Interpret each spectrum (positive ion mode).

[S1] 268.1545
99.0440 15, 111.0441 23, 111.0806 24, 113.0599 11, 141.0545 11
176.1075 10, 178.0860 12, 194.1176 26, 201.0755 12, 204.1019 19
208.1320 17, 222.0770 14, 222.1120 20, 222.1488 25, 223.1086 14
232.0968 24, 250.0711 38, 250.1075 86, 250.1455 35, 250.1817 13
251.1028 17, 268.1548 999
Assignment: Composition C14H22NO4+; not identified further. Observed at 104 s.

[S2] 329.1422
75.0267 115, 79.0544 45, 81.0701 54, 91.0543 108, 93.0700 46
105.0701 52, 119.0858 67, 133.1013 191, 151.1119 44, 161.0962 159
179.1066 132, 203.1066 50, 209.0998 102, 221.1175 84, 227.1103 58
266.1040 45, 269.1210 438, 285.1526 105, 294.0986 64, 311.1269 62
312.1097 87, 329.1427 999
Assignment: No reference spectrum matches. Candidate ion formulas, none certain: C16H25O5S+ (score 0.45, explains 83%). Mass differences fit CO2 to 285.1526, C2H4O2 to 269.1210. Fragments with one fitting formula: 151.1119 C10H15O+, 119.0858 C9H11+, 105.0701 C8H9+, 93.0700 C7H9+, 91.0543 C7H7+, 81.0701 C6H9+, 79.0544 C6H7+. Observed at 105 s.

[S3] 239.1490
87.0441 22, 89.0598 999 <C4H9O2+ from *CCOCCO>, 101.0597 15, 105.0701 12, 107.0703 18
111.0443 18, 126.0918 19, 129.0548 17, 133.0860 466, 139.0392 34
151.0968 30, 175.1236 11, 177.1136 37, 179.0826 17, 193.0975 20
193.1344 19, 194.0807 15, 195.1251 26, 208.0607 13, 221.0944 52
221.1295 48, 222.0762 13
Assignment: Likely pentaethylene glycol, OCCOCCOCCOCCOCCO (C10H22O6, [M+H]+). Class: Organooxygen compounds. Estimated probability 0.84. Observed at 110 s.
Chance of each structure for C10H22O6 [M+H]+: pentaethylene glycol, OCCOCCOCCOCCOCCO: 84%; not listed: 16%

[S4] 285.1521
81.0701 19 <C6H9+>, 91.0543 43 <C7H7+>, 93.0700 35 <C7H9+>, 97.0649 35 <C6H9O+>, 107.0855 21 <C8H11+>
117.0697 23 <C9H9+>, 119.0857 137 <C9H11+>, 131.0859 30 <C10H11+>, 133.1012 20, 159.1169 30
177.1275 32 <C12H17O+>, 195.1380 31 <C12H19O2+ loss of C3H6OS>, 222.0768 25, 225.1311 122 <C13H21OS+ loss of C2H4O2>, 239.1049 25
240.0864 20, 240.1540 23, 267.0985 29, 267.1350 43, 268.0817 27
268.1203 30, 285.1521 999 <C15H25O3S+ (precursor)>
Assignment: Ion formula probably C15H25O3S+. This scan alone may not settle the call. Estimated probability 0.83. Observed at 110 s.

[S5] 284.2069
89.0598 616 <C4H9O2+>, 99.0439 57 <C5H7O2+>, 124.0758 55, 126.0663 63, 127.0391 121 <C6H7O3+>
133.0860 519, 159.0653 55, 177.1121 82, 206.0818 51, 220.0960 77
224.0902 61, 226.1439 637, 238.1071 80, 239.1035 56, 239.1494 999 <C10H23O6+ loss of C2H7N>
248.0901 100, 266.0672 77, 266.1029 207, 266.1412 89, 266.1755 114
267.0878 51, 267.1338 142
Assignment: Ion C12H30NO6+, likely [M+NH4]+ of C12H26O6; structure open. Class: Organooxygen compounds. Estimated probability 0.88. Observed at 112 s.
Chance of each structure for C12H26O6 [M+NH4]+: 3,6,9,12,15-Pentaoxaheptadecan-1-ol, CCOCCOCCOCCOCCOCCO: 41%; not listed: 59%

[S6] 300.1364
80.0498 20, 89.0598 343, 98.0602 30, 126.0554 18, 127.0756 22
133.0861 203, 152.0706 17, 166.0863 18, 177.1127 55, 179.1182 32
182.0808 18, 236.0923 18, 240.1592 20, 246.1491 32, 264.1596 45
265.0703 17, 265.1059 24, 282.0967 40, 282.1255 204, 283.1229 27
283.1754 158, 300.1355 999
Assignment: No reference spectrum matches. Candidate ion formulas, none certain: C14H23NO4P+ (score 0.74, explains 67%); C15H23ClNO3+ (score 0.24, explains 67%). The first would be C14H22NO4P as [M+H]+. If C14H23NO4P+: peaks explained: 282.1255 C14H21NO3P+, 98.0602 C5H8NO+, 80.0498 C5H6N+. Mass differences fit H2O to 282.1255. Observed at 114 s.

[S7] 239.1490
87.0442 21, 89.0598 999 <C4H9O2+ from *CCOCCO>, 107.0704 13, 133.0860 438, 151.0968 29
177.1128 35, 193.0968 13, 193.1347 13, 194.0805 10, 195.1240 26
211.1440 10, 221.0942 30, 221.1286 34
Assignment: Likely pentaethylene glycol, OCCOCCOCCOCCOCCO (C10H22O6, [M+H]+). Class: Organooxygen compounds. Estimated probability 0.85. Observed at 116 s.
Chance of each structure for C10H22O6 [M+H]+: pentaethylene glycol, OCCOCCOCCOCCOCCO: 85%; not listed: 15%

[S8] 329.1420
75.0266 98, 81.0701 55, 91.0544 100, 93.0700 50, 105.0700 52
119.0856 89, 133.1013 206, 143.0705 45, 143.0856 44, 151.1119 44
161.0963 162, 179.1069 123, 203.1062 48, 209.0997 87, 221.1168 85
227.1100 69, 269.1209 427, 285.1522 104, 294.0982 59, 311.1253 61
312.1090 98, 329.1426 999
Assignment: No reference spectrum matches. Candidate ion formulas, none certain: C16H25O5S+ (score 0.65, explains 83%). The first would be C16H24O5S as [M+H]+. If C16H25O5S+: main product ions: 285.1522 C15H25O3S+, 269.1209 C14H21O3S+, 227.1100 C12H19O2S+, 221.1168 C13H17O3+, 209.0997 C12H17OS+, 203.1062 C13H15O2+, 179.1069 C11H15O2+, 161.0963 C11H13O+, 151.1119 C10H15O+, 143.0856 C11H11+, 143.0705 C7H11O3+, 119.0856 C9H11+, 105.0700 C8H9+, 93.0700 C7H9+, 91.0544 C7H7+, 81.0701 C6H9+, 75.0266 C3H7S+. Mass differences fit CO2 to 285.1522, C2H4O2 to 269.1209. Observed at 117 s.

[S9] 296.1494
99.0442 34 <C5H7O2+>, 105.0700 36 <C8H9+>, 149.0963 87 <C10H13O+>, 162.1026 43, 165.0911 112 <C10H13O2+>
178.0866 39 <C10H12NO2+>, 190.1219 34 <C12H16NO+>, 191.1065 64 <C12H15O2+>, 192.1019 76 <C11H14NO2+>, 208.1332 53 <C12H18NO2+ loss of C3H4O3>
232.1338 36 <C14H18NO2+ loss of CH2O2 + H2O>, 238.1071 63 <C12H16NO4+ loss of C3H6O>, 250.1441 168 <C14H20NO3+ loss of CH2O2>, 251.1391 33, 260.0918 34
278.0667 38, 278.1034 100, 278.1405 66, 278.1762 49, 279.0965 40
279.1336 80, 296.1506 999 <C15H22NO5+ (precursor)>
Assignment: Ion C15H22NO5+, likely [M+H]+ of C15H21NO5; structure open. Estimated probability 0.88. Observed at 117 s.

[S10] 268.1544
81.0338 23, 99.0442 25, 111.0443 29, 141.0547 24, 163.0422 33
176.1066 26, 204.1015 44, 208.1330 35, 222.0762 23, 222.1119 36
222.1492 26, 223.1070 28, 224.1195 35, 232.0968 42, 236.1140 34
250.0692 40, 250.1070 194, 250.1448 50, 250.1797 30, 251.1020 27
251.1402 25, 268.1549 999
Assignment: Composition C14H22NO4+; not identified further. Observed at 119 s.

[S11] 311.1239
124.0759 89 <C7H10NO+>, 131.0859 89 <C10H11+>, 136.0757 77 <C8H10NO+>, 138.0554 104 <C7H8NO2+>, 204.1024 102 <C12H14NO2+>
220.0967 101 <C12H14NO3+ loss of C2H5NO3>, 247.1071 141 <C13H15N2O3+ loss of CH2O2 + H2O>, 248.0916 205 <C13H14NO4+ loss of CH5NO2>, 249.1242 165 <C13H17N2O3+ loss of CH2O3>, 250.1074 101 <C13H16NO4+ loss of CH3NO2>
251.1040 129, 265.1195 257 <C13H17N2O4+ loss of CH2O2>, 266.1021 124 <C13H16NO5+ loss of CH3NO>, 275.1020 212 <C14H15N2O4+ loss of 2 H2O>, 275.1382 128
276.0875 161 <C14H14NO5+ loss of H2O + NH3>, 293.0771 78, 293.1137 772 <C14H17N2O5+ loss of H2O>, 293.1499 267, 294.0981 294 <C14H16NO6+ loss of NH3>
294.1376 114, 311.1238 999 <C14H19N2O6+ (precursor)>
Assignment: Ion C14H19N2O6+, likely [M+H]+ of C14H18N2O6; structure open. Estimated probability 0.86. Observed at 121 s.

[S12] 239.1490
87.0442 16, 89.0598 999 <C4H9O2+ from *CCOCCO>, 107.0704 15, 133.0860 436, 151.0967 37
175.1234 25, 177.1129 35, 193.0977 12, 193.1340 28, 195.1237 25
211.1444 18, 221.0943 27, 221.1288 36
Assignment: Likely pentaethylene glycol, OCCOCCOCCOCCOCCO (C10H22O6, [M+H]+). Estimated probability 0.84. Observed at 122 s.
Chance of each structure for C10H22O6 [M+H]+: pentaethylene glycol, OCCOCCOCCOCCOCCO: 84%; not listed: 16%

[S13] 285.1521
79.0546 21 <C6H7+>, 85.0650 21 <C5H9O+>, 89.0599 22, 91.0543 57 <C7H7+>, 93.0700 30 <C7H9+>
97.0649 34 <C6H9O+>, 113.0600 20 <C6H9O2+>, 117.0700 26 <C9H9+>, 119.0856 128 <C9H11+>, 131.0855 29 <C10H11+>
149.0960 23 <C10H13O+>, 152.0651 20 <C9H12S+•>, 159.1170 36, 177.1272 27 <C12H17O+>, 195.1380 32 <C12H19O2+ loss of C3H6OS>
225.1309 116 <C13H21OS+ loss of C2H4O2>, 239.0224 27, 240.1530 38, 267.1349 31, 268.0841 20
268.1167 34, 285.1522 999 <C15H25O3S+ (precursor)>
Assignment: Ion formula probably C15H25O3S+. Estimated probability 0.85. Observed at 122 s.

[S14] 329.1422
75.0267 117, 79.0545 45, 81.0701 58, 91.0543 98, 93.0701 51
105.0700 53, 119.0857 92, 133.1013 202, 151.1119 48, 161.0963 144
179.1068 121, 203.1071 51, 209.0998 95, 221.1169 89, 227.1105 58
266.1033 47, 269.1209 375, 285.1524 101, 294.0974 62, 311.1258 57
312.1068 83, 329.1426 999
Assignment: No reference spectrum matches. Candidate ion formulas, none certain: C16H25O5S+ (score 0.45, explains 84%). Mass differences fit CO2 to 285.1524, C2H4O2 to 269.1209. Fragments with one fitting formula: 151.1119 C10H15O+, 119.0857 C9H11+, 105.0700 C8H9+, 93.0701 C7H9+, 91.0543 C7H7+, 81.0701 C6H9+, 79.0545 C6H7+. Observed at 123 s.

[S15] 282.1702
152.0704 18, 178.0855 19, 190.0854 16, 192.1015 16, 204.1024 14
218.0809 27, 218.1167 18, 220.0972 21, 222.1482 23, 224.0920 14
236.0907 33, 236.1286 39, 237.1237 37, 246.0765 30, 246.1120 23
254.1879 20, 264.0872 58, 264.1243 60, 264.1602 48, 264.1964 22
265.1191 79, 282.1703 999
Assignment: Ion C15H24NO4+, likely [M+H]+ of C15H23NO4; structure open. Observed at 126 s.

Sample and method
Source given for the study: Ocean Environmental Samples
Mass spectrometer: Q Exactive
Method: Q Exactive LC-MS
Study: 220420 PlumesBlooms EnvMetabOrbi
Accession: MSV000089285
